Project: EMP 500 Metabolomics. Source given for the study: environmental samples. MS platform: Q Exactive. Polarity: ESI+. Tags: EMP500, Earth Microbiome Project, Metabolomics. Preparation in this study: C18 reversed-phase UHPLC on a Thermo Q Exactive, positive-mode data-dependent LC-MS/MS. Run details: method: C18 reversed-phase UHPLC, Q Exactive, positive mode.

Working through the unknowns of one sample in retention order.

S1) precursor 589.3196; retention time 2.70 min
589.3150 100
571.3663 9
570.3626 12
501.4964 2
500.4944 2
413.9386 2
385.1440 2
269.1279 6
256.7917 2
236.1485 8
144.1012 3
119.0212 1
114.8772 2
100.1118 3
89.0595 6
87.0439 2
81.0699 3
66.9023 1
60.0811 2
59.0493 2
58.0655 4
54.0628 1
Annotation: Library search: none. No confident formula. Fragments with one fitting formula: 100.1118 C6H14N+, 89.0595 C4H9O2+, 87.0439 C4H7O2+, 81.0699 C6H9+, 60.0811 C3H10N+, 59.0493 C3H7O+, 58.0655 C3H8N+.

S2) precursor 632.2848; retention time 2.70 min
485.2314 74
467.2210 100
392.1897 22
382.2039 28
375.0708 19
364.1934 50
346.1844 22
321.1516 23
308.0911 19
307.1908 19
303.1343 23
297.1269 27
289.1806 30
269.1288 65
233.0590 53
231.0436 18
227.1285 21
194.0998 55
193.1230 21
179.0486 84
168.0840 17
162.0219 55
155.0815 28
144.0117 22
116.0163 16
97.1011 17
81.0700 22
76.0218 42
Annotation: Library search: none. No confident formula. Fragments with one fitting formula: 97.1011 C7H13+, 81.0700 C6H9+.

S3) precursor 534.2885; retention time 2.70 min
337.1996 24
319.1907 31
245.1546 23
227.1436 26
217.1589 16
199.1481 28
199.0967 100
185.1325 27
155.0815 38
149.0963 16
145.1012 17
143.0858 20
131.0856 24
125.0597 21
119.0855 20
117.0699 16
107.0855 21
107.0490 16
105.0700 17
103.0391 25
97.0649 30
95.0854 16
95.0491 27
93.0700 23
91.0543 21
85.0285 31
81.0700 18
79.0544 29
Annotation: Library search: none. No confident formula. Fragments with one fitting formula: 143.0858 C11H11+, 131.0856 C10H11+, 107.0855 C8H11+, 103.0391 C4H7O3+, 93.0700 C7H9+, 91.0543 C7H7+, 85.0285 C4H5O2+, 79.0544 C6H7+.
